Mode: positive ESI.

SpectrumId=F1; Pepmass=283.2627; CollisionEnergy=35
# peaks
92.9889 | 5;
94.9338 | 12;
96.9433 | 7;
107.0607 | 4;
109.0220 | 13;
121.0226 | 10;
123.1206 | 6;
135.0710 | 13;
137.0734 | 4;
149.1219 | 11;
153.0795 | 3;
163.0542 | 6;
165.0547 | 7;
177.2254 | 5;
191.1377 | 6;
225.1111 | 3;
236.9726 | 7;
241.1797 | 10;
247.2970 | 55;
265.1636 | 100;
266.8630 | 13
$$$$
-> Best ion formula, uncertain: C18H35O2+. Much of the strong signal is not assigned to this ion. tR 1366 s.

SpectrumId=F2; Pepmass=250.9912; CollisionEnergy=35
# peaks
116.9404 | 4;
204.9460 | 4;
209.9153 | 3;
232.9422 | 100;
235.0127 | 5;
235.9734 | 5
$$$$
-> Likely inorganic or metal-containing ion. tR 1238 s.

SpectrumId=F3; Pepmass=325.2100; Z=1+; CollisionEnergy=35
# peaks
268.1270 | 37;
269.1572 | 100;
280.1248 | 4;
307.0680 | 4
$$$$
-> Best ion formula, uncertain: C20H26N3O+. What was isolated is the M+1 isotope of that ion. tR 1430 s.

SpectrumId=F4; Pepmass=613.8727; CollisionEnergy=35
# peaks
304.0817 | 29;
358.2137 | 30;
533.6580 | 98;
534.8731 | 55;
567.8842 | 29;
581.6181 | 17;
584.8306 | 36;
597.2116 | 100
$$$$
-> Likely inorganic or metal-containing ion. The spectrum may be mixed. tR 1139 s.

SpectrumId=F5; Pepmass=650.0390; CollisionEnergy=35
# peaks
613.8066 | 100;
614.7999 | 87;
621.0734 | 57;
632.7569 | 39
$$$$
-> Likely inorganic or metal-containing ion. The spectrum may be mixed. tR 994 s.

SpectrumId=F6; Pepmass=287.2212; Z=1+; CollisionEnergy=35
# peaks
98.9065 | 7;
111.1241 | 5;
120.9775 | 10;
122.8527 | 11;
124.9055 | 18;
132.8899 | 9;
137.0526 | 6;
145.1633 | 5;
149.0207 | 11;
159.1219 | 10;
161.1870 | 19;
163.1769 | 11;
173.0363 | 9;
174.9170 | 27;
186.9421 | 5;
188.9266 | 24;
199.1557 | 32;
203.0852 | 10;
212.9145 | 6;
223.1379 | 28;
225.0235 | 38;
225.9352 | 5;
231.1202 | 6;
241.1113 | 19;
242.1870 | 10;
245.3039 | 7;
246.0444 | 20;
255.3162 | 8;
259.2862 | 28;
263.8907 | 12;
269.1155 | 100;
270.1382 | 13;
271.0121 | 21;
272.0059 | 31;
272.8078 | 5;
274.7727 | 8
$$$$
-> Best ion formula, uncertain: C16H31O4+. Much of the strong signal is not assigned to this ion. tR 1041 s.

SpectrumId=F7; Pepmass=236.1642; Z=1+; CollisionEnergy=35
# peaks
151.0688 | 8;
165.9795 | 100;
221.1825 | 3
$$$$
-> Best ion formula, uncertain: C14H22NO2+. Much of the strong signal is not assigned to this ion. The spectrum may be mixed. tR 1130 s.

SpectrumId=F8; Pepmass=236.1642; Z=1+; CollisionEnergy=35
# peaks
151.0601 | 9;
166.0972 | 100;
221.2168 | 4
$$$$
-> Best ion formula, uncertain: C14H22NO2+. tR 1049 s.

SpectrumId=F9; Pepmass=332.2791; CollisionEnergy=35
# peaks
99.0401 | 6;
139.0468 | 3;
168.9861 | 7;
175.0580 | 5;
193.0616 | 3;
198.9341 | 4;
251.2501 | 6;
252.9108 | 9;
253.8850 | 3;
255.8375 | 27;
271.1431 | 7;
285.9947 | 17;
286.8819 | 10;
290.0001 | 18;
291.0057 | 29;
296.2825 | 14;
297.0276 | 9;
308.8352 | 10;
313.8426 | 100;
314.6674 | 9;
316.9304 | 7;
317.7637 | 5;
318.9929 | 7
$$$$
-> Best ion formula, uncertain: C18H38NO4+. Much of the strong signal is not assigned to this ion. tR 1309 s.

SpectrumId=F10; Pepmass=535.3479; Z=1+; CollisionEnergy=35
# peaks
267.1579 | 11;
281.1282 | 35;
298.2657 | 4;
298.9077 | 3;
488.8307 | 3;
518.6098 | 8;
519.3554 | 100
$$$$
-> Ranked ion formulas (unconfirmed): C28H47N4O6+, score 0.08. tR 1258 s.

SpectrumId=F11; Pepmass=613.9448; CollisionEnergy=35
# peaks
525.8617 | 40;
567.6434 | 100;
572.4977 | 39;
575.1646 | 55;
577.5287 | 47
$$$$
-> Likely inorganic or metal-containing ion. tR 1270 s.

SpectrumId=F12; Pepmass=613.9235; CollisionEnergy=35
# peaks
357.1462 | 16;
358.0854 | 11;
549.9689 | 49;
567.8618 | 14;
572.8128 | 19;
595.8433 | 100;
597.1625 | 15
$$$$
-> Likely inorganic or metal-containing ion. tR 1196 s.

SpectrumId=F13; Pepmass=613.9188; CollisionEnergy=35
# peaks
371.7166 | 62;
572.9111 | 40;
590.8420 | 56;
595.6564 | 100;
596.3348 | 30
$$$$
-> Likely inorganic or metal-containing ion. tR 1397 s.

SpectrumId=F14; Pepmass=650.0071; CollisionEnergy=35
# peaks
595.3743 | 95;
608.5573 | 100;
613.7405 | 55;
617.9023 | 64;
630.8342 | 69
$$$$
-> Likely inorganic or metal-containing ion. The spectrum may be mixed. tR 991 s.

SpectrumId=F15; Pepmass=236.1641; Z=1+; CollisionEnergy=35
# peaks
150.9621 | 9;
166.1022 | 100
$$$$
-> Best ion formula, uncertain: C14H22NO2+. Much of the strong signal is not assigned to this ion. tR 1403 s.

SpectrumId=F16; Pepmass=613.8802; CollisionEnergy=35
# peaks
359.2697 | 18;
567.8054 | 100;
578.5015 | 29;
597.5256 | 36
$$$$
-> Likely inorganic or metal-containing ion. The spectrum may be mixed. tR 993 s.

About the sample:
Mass spectrometer: LTQ-FT (Thermo Fisher Scientific)
This injection: blank injection
Study: LC-MS analysis of parsley
